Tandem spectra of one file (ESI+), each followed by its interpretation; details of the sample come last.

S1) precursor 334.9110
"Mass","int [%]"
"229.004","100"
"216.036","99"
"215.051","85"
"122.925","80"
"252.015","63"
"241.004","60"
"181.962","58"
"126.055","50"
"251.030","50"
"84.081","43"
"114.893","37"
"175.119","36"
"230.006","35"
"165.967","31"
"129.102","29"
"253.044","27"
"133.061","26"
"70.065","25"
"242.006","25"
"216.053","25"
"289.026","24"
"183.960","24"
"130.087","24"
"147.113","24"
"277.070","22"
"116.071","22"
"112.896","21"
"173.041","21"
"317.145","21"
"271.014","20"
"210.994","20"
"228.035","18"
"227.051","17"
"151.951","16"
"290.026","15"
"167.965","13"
Likely inorganic or metal-containing ion. A better scan would help confirm this. Observed at 14 s.

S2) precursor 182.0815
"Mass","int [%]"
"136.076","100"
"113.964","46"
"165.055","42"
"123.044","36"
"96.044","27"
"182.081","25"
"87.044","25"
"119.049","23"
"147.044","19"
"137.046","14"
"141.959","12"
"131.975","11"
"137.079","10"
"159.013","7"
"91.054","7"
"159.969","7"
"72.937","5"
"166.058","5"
Likely Tyrosine, NC(Cc1ccc(O)cc1)C(=O)O (C9H11NO3, [M+H]+). Observed at 18 s.
Peak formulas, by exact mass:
87.044 = C4H7O2+ (C5H5NO lost)
91.054 = C7H7+ benzyl/tropylium
96.044 = C5H6NO+ (C4H6O2 lost)
119.049 = C8H7O+ (CH5NO2 lost)
123.044 = C7H7O2+ (C2H5NO lost)
136.076 = C8H10NO+ tyrosine immonium
147.044 = C9H7O2+ (H2O + NH3 lost)
165.055 = C9H9O3+ (NH3 lost)
182.081 = C9H12NO3+ precursor
Chance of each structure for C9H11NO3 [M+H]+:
Tyrosine, NC(Cc1ccc(O)cc1)C(=O)O: 76%
none of these: 24%

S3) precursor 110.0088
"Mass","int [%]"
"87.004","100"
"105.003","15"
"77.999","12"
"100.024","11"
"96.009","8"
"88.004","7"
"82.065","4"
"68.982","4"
Likely magnesium adduct ion: MgC3H4NO2+. Observed at 8 s.

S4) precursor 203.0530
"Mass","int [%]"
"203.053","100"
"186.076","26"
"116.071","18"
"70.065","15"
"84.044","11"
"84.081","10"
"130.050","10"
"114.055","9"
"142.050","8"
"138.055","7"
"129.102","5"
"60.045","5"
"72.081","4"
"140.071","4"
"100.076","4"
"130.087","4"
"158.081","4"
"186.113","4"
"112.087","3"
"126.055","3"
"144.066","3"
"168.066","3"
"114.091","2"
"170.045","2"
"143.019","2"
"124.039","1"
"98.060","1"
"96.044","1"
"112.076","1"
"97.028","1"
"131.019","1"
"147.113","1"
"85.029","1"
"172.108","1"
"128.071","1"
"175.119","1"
By mass alone: 138.055 C7H8NO2+, 130.050 C5H8NO3+, 126.055 C6H8NO2+, 124.039 C6H6NO2+, 98.060 C5H8NO+, 96.044 C5H6NO+, 84.044 C4H6NO+, 60.045 C2H6NO+. Often a marker: 84.044 (glutamate or glutamine fragment); isomers are possible. Formula: undetermined. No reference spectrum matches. Observed at 16 s.

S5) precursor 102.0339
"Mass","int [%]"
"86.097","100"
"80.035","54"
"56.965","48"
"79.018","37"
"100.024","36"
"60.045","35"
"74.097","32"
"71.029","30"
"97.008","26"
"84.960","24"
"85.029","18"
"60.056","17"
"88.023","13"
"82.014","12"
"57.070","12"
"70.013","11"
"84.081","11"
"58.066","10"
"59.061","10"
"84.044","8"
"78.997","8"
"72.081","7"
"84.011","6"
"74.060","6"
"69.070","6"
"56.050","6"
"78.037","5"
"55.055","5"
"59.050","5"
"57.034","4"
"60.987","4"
Formula: undetermined. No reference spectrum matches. Observed at 12 s.

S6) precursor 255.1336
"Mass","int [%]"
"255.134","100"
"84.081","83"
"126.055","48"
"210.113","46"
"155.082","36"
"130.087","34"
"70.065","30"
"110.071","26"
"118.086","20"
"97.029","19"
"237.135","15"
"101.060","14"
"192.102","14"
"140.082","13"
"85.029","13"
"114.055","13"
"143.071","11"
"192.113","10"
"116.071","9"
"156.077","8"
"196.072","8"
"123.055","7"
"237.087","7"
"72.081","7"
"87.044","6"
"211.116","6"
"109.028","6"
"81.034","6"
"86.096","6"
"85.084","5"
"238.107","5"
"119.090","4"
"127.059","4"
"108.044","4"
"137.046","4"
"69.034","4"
C12H19N2O4+; most likely C12H18N2O4 as [M+H]+. No structure assigned. Likely class: Carboxylic acids and derivatives. Observed at 19 s.
Peak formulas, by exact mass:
69.034 = C4H5O+ (C8H14N2O3 lost)
70.065 = C4H8N+ (C8H11NO4 lost)
72.081 = C4H10N+ (C8H9NO4 lost)
81.034 = C5H5O+ (C7H14N2O3 lost)
84.081 = C5H10N+ (C7H9NO4 lost)
85.029 = C4H5O2+ (C8H14N2O2 lost)
86.096 = C5H12N+ (C7H7NO4 lost)
87.044 = C4H7O2+ (C8H12N2O2 lost)
97.029 = C5H5O2+ (C7H14N2O2 lost)
101.060 = C5H9O2+ (C7H10N2O2 lost)
108.044 = C6H6NO+ (C6H13NO3 lost)
109.028 = C6H5O2+ (C6H14N2O2 lost)
114.055 = C5H8NO2+ (C7H11NO2 lost)
116.071 = C5H10NO2+ (C7H9NO2 lost)
118.086 = C5H12NO2+ (C7H7NO2 lost)
123.055 = C6H7N2O+ (C6H12O3 lost)
126.055 = C6H8NO2+ (C6H11NO2 lost)
130.087 = C6H12NO2+ (C6H7NO2 lost)
143.071 = C7H11O3+ (C5H8N2O lost)
155.082 = C7H11N2O2+ (C5H8O2 lost)
192.102 = C11H14NO2+ (CH5NO2 lost)
210.113 = C11H16NO3+ (CH3NO lost)
238.107 = C12H16NO4+ (NH3 lost)
255.134 = C12H19N2O4+ precursor
Chance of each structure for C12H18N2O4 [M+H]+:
Pyridosine, Cc1cc(=O)c(O)cn1CCCCC(N)C(=O)O: 12%
Furosine, NC(CCCCNCC(=O)c1ccco1)C(=O)O: 7%
none of these: 81%

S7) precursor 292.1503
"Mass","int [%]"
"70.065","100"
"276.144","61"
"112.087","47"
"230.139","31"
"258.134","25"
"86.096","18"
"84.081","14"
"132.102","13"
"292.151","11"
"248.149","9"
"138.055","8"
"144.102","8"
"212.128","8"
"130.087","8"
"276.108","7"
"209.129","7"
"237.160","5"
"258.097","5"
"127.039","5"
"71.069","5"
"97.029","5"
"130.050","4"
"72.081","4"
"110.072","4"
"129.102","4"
Best ion formula, uncertain: C11H22N3O6+. This ion alone may not settle the call. Observed at 19 s.
Peak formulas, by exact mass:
70.065 = C4H8N+
72.081 = C4H10N+
84.081 = C5H10N+
86.096 = C5H12N+
97.029 = C5H5O2+ (C6H17N3O4 lost)
110.072 = C5H8N3+ (C6H14O6 lost)
112.087 = C5H10N3+ (C6H12O6 lost)
127.039 = C6H7O3+ (C5H15N3O3 lost)
129.102 = C6H13N2O+ (C5H9NO5 lost)
130.050 = C5H8NO3+ (C6H14N2O3 lost)
130.087 = C6H12NO2+ (C5H10N2O4 lost)
132.102 = C6H14NO2+ (C5H8N2O4 lost)
138.055 = C7H8NO2+ (C4H14N2O4 lost)
144.102 = C7H14NO2+ (C4H8N2O4 lost)
292.151 = C11H22N3O6+ precursor

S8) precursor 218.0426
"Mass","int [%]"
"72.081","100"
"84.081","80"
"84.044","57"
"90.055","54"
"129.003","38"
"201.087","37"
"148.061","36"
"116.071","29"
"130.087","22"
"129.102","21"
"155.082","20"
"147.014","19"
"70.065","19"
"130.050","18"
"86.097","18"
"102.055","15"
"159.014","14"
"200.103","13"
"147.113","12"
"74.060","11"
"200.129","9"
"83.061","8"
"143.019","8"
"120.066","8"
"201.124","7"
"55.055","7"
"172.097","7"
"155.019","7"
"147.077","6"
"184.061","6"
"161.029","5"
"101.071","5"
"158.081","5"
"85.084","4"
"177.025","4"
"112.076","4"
Best ion formula, uncertain: C6H13KNO5+. This ion alone may not settle the call. Observed at 15 s.
Peak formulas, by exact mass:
55.055 = C4H7+ (C2H6KNO5 lost)
70.065 = C4H8N+ (C2H5KO5 lost)
72.081 = C4H10N+ (C2H3KO5 lost)
74.060 = C3H8NO+ (C3H5KO4 lost)
84.044 = C4H6NO+ (C2H7KO4 lost)
84.081 = C5H10N+ (CH3KO5 lost)
90.055 = C3H8NO2+ (C3H5KO3 lost)
102.055 = C4H8NO2+ (C2H5KO3 lost)
116.071 = C5H10NO2+ (CH3KO3 lost)
120.066 = C4H10NO3+ (C2H3KO2 lost)
130.050 = C5H8NO3+ (CH5KO2 lost)
148.061 = C5H10NO4+ (CH3KO lost)

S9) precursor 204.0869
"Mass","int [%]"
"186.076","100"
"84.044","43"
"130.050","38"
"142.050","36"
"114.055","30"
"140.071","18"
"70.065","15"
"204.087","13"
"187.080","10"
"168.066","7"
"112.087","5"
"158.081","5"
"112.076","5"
C8H14NO5+; most likely C8H13NO5 as [M+H]+. No structure assigned. Likely class: Carboxylic acids and derivatives. Observed at 18 s.
Peak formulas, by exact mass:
70.065 = C4H8N+ (C4H6O5 lost)
84.044 = C4H6NO+ (C4H8O4 lost)
112.076 = C6H10NO+ (C2H4O4 lost)
114.055 = C5H8NO2+ (C3H6O3 lost)
130.050 = C5H8NO3+ (C3H6O2 lost)
140.071 = C7H10NO2+ (CH2O2 + H2O lost)
142.050 = C6H8NO3+ (C2H6O2 lost)
158.081 = C7H12NO3+ (CH2O2 lost)
168.066 = C8H10NO3+ (2 H2O lost)
186.076 = C8H12NO4+ (H2O lost)
204.087 = C8H14NO5+ precursor

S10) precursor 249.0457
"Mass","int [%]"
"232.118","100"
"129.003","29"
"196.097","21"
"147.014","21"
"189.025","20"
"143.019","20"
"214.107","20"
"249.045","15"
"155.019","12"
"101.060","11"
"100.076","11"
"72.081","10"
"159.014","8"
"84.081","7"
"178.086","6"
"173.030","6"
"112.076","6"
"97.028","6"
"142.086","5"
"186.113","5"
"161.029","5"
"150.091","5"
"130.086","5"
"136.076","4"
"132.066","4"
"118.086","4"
Mass differences fit C2H4O2 to 189.025. Formula: undetermined. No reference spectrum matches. Observed at 15 s.

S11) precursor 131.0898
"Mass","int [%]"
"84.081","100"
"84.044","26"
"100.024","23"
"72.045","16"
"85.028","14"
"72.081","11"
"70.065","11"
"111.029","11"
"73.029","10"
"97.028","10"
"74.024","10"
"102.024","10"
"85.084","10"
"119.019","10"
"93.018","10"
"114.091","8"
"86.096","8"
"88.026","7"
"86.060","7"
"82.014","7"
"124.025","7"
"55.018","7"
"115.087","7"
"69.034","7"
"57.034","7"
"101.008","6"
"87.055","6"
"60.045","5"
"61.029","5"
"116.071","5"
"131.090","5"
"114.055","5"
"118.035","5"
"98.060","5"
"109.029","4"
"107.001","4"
Formula: undetermined. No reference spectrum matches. Observed at 13 s.

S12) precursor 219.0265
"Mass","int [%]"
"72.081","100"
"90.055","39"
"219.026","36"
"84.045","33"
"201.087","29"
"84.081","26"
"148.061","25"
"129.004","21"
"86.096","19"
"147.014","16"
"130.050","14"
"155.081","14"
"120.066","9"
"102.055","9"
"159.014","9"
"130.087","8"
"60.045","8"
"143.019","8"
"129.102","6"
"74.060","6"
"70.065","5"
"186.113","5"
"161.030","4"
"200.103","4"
By mass alone: 130.050 C5H8NO3+, 102.055 C4H8NO2+, 90.055 C3H8NO2+, 84.045 C4H6NO+, 74.060 C3H8NO+, 60.045 C2H6NO+. Often a marker: 84.045 (glutamate or glutamine fragment); isomers are possible. Formula: undetermined. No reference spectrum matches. Observed at 15 s.

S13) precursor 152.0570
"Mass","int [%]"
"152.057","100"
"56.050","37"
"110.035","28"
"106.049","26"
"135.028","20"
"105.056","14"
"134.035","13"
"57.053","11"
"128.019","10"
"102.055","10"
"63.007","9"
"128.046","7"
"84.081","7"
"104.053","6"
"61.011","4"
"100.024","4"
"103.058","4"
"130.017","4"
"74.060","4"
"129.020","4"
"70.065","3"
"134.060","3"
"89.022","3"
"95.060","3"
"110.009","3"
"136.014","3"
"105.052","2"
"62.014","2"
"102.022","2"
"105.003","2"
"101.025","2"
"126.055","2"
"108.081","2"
The ion is C5H6N5O+. Observed at 19 s.

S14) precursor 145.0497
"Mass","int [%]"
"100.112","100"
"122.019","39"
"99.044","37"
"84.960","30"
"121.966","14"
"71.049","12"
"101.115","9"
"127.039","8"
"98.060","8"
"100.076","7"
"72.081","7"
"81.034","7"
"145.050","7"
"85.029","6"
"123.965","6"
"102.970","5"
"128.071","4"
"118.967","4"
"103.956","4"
The ion is C6H9O4+. Some main peaks are unassigned, so the spectrum may be mixed. Observed at 7 s.

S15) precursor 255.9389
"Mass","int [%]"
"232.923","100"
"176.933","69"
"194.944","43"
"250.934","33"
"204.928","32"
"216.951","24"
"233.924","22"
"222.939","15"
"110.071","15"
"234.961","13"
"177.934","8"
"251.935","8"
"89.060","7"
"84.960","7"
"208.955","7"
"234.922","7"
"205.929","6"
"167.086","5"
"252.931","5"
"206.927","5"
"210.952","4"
Likely inorganic or metal-containing ion. Observed at 12 s.
